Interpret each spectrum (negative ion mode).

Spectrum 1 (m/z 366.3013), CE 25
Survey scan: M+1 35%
75.0293 1
114.9964 1
130.0865 45 C6H12NO2-
301.2061 4
301.2480 2
322.3108 4 C21H40NO- loss of CO2
366.3013 100 precursor
Result: Likely the lipid FA 16:1 amide of leucine (C22H41NO3, [M-H]-). tR 2.8 min.

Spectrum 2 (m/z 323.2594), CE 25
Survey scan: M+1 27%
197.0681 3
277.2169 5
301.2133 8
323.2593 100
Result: Best ion formula, uncertain: C20H35O3-. A better scan would help confirm this. tR 2.8 min.

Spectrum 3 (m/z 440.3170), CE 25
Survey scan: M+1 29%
128.1071 3
130.0864 99 C6H12NO2-
440.3171 100 precursor
Result: A weak lead: FA 22:6 amide of leucine, C28H43NO3, [M-H]-. A better scan would help confirm this. tR 2.8 min.

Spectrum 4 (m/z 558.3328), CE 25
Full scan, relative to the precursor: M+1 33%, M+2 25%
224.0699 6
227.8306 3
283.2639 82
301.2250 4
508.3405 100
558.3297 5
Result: The ion is C26H54ClNO7P-. tR 2.8 min.

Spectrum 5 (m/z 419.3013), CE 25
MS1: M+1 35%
90.9998 7
143.8580 4
152.9953 16
221.0369 4
233.1460 5
283.2643 100 C18H35O2- loss of C4H8O5
301.2330 8
379.2152 4
408.4931 6
Result: Best ion formula, uncertain: C22H43O7-. A better scan would help confirm this. tR 2.8 min.

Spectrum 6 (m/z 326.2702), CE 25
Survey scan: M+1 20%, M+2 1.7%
81.5655 1
88.0394 49 C3H6NO2-
326.2703 100 precursor
Result: Tentatively Ala-C16:0, CCCCCCCCCCCCCCCC(=O)NC(C)C(=O)O or a related isomer (C19H37NO3, [M-H]-). Class: Carboxylic acids and derivatives. tR 2.8 min.
Chance of each structure for C19H37NO3 [M-H]-: Ala-C16:0, CCCCCCCCCCCCCCCC(=O)NC(C)C(=O)O: 0.60 | 2-[hexadecanoyl(methyl)amino]acetic acid, CCCCCCCCCCCCCCCC(=O)N(C)CC(=O)O: 0.04 | none of these: 0.36

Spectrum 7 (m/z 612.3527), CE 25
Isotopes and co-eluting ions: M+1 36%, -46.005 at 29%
89.0232 2
152.9951 8 C3H6O5P-
196.0372 9 C5H11NO5P-
268.0591 13 C8H15NO7P-
283.2645 76 C18H35O2-
327.2334 7 C22H31O2-
480.3094 100 C23H47NO7P- loss of C5H8O4
522.3208 9 C25H49NO8P- loss of C3H6O3
552.3202 8
612.3521 78 precursor
Result: Best ion formula, uncertain: C28H55NO11P-. Another ion of the same compound would help confirm this. tR 2.8 min.

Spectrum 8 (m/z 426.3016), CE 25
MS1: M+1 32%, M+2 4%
91.0541 2
97.9300 2
99.9245 1
113.9250 1
147.0444 7 C9H7O2-
164.0709 44 C9H10NO2-
227.7589 1
255.2335 2 C16H31O2- loss of C11H9NO
278.2495 3 C18H32NO- loss of C9H8O2
290.2496 3 C19H32NO- loss of C8H8O2
382.3127 3
426.3012 100 precursor
Result: A weak lead: FA 18:2 amide of phenylalanine, C27H41NO3, [M-H]-. tR 2.8 min.

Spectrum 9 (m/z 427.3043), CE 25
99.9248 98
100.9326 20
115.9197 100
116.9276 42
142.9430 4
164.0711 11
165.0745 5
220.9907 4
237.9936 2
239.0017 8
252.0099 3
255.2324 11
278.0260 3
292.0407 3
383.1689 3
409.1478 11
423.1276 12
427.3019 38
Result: The ion is C27H40NO3-. The selected precursor is its M+1 isotope peak. The spectrum may be mixed. tR 2.8 min.

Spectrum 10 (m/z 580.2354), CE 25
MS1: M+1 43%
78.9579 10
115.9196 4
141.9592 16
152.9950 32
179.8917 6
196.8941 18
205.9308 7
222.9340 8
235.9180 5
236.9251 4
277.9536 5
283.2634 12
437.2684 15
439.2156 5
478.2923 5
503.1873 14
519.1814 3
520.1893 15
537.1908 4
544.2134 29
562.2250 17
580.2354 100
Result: Precursor loses H2O to 562.2250, 2 H2O to 544.2134, C2H8NO4P to 439.2156. tR 2.9 min.

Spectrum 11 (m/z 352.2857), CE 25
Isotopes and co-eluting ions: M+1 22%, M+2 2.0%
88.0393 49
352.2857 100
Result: Ion C21H38NO3-, likely [M-H]- of C21H39NO3; structure open. tR 2.9 min.

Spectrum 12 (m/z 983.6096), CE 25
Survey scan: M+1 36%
196.0374 7
283.2641 83 C18H35O2-
480.3094 100
983.6100 14 precursor
Result: Best ion formula, uncertain: C46H94N2NaO14P2-. Another ion of the same compound would help confirm this. tR 2.9 min.

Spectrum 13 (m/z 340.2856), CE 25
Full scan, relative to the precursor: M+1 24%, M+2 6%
85.0695 1
102.0550 46 C4H8NO2-
296.2991 2
340.2857 100 precursor
Result: Best ion formula, uncertain: C20H38NO3-. tR 3.0 min.

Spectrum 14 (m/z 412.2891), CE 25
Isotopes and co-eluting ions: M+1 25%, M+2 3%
103.0694 1
103.0782 1
148.0429 30 C5H10NO2S-
306.2796 3 C20H36NO- loss of C3H6O2S
320.2957 6 C21H38NO- loss of C2H4O2S
364.2858 16 C22H38NO3- loss of CH4S
368.2990 1 C22H42NOS- loss of CO2
412.2891 100 precursor
Result: A weak lead: FA 18:1 amide of methionine, C23H43NO3S, [M-H]-. tR 3.0 min.

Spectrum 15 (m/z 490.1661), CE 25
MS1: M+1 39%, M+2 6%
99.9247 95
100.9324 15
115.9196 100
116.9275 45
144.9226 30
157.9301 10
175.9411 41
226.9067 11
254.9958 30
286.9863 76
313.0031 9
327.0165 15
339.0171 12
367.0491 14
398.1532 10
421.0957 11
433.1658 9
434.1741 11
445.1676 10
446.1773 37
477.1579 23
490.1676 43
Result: Reads as iron adduct ion (FeC16H38N2O9S-). tR 3.1 min.

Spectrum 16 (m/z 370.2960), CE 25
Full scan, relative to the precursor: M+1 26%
104.0342 10 C3H6NO3-
227.0064 1
265.2538 5 C18H33O- loss of C3H7NO3
283.2652 1
294.2800 9 C19H36NO- loss of C2H4O3
296.2948 2
308.2956 13 C20H38NO- loss of CH2O3
322.2751 16 C20H36NO2- loss of CH4O2
340.2855 56 C20H38NO3- loss of CH2O
370.2961 100 precursor
Result: [M-H]- of C21H41NO4; probably Ser-C18:0, CCCCCCCCCCCCCCCCCC(=O)NC(CO)C(=O)O or a near isomer. Class: Carboxylic acids and derivatives. tR 3.1 min.
Chance of each structure for C21H41NO4 [M-H]-: Ser-C18:0, CCCCCCCCCCCCCCCCCC(=O)NC(CO)C(=O)O: 0.79 | none of these: 0.21

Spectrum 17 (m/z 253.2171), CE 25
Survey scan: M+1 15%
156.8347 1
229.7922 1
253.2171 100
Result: The ion is C16H29O2-. A better scan would help confirm this. tR 3.1 min.

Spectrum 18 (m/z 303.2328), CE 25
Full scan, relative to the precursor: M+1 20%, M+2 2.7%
205.1951 3 C15H25- loss of C5H6O2
259.2429 11 C19H31- loss of CO2
259.2743 1
285.2219 1 C20H29O- loss of H2O
303.2328 100 precursor
Result: Ion C20H31O2-, likely [M-H]- of C20H32O2; structure open. Class: Fatty Acyls. tR 3.1 min.

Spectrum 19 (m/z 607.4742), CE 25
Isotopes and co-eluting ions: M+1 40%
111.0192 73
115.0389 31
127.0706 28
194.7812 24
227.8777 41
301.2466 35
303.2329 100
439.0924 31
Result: The ion is C40H63O4-. Another ion of the same compound would help confirm this. Some main peaks are unassigned, so the spectrum may be mixed. tR 3.1 min.

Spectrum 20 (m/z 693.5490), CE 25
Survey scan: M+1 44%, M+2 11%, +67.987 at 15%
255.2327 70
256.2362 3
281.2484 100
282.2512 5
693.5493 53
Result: Candidate ion formulas, none certain: C44H74N2O2P-, score 0.09. tR 3.2 min.

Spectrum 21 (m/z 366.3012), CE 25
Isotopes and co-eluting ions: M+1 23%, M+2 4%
102.0550 46 C4H8NO2-
130.0863 1
227.2315 2
229.9964 1
301.2128 1
322.3120 2 C21H40NO- loss of CO2
366.3012 100 precursor
Result: Best ion formula, uncertain: C22H40NO3-. Another ion of the same compound would help confirm this. tR 3.2 min.

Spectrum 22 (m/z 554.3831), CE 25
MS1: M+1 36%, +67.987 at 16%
269.2476 5 C17H33O2-
405.2742 2
494.3625 100 C25H53NO6P- loss of C2H4O2
Result: Ion C27H57NO8P-, likely [M+HCOO]- of C26H56NO6P; structure open. Class: Glycerophospholipids. tR 3.2 min.

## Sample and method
Instrument: Thermo Q Exactive Plus Orbitrap
Study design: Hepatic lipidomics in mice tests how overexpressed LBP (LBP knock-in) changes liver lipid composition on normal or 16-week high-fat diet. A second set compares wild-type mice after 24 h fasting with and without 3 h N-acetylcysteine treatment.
Method: negative mode, reversed phase C18
Run type: pooled QC
Sample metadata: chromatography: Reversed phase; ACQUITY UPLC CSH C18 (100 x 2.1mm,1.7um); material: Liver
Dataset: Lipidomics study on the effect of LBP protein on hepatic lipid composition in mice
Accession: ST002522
